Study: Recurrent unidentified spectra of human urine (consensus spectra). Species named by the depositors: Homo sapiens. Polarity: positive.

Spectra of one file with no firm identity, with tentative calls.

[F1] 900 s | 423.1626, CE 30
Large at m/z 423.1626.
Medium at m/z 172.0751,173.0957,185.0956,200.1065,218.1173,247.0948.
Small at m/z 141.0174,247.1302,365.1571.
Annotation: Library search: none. No confident formula. Losses from the precursor: C6H8O6 to 247.1302.

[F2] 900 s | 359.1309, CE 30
Large at m/z 183.0991 [C8H16NaO3+].
Medium at m/z 95.0855 [C7H11+],119.0856 [C9H11+],137.0960 [C9H13O+],141.0182 [C6H5O4+],165.0906 [C10H13O2+],199.0212 [C6H8NaO6+],255.0531,317.0285,335.9966.
Annotation: C14H24NaO9+; most likely C14H24O9 as [M+Na]+. No structure assigned. A better scan would help confirm this. (p = 0.92)

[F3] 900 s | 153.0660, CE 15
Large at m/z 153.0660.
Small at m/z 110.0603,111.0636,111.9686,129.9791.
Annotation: Composition C7H9N2O2+; not identified further.

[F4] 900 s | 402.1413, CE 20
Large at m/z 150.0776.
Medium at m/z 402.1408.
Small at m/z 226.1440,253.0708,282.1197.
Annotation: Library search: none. Formula candidates: C18H20N5O6+, score 0.43. Low-mass fragments fit 150.0776 C6H8N5+.

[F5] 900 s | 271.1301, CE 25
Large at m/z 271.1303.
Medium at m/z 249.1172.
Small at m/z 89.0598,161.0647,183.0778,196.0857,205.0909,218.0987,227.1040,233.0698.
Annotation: Best ion formula, uncertain: C15H20NaO3+. This ion alone may not settle the call.

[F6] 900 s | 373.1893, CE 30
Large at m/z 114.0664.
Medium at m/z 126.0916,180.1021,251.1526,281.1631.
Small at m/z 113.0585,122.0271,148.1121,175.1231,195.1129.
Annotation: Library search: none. No confident formula. Low-mass fragments fit 148.1121 C10H14N+, 126.0916 C7H12NO+, 114.0664 C4H8N3O+.

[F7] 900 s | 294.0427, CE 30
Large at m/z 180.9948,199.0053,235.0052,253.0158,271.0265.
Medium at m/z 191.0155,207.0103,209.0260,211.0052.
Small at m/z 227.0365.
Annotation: Probably not a sample metabolite as such: iron adduct ion, FeC12H16NO4+. (p = 0.80)

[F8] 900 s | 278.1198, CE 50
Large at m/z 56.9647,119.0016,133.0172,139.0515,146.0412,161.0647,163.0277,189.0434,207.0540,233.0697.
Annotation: Probably not a sample metabolite as such: calcium adduct ion, CaC14H22O3+. (p = 0.56)
